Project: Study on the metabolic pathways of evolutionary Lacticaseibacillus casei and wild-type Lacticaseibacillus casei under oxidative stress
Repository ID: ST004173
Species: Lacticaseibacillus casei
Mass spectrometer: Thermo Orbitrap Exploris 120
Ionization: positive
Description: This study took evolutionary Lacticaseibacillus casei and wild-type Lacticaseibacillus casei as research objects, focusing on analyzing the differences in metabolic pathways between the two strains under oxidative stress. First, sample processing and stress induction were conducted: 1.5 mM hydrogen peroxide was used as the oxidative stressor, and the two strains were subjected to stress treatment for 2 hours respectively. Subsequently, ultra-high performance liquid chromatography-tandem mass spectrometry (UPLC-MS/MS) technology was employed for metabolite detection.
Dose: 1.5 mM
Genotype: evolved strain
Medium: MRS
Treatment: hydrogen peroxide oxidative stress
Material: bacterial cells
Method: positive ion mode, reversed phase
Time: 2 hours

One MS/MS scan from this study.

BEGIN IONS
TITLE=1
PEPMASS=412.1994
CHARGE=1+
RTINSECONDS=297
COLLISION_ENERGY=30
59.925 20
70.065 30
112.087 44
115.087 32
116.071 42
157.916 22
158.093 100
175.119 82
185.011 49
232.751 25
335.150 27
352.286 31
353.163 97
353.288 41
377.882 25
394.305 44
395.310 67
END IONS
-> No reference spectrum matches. Formula: undetermined. Low-mass fragments fit 158.093 C6H12N3O2+, 115.087 C5H11N2O+, 112.087 C5H10N3+, 70.065 C4H8N+.
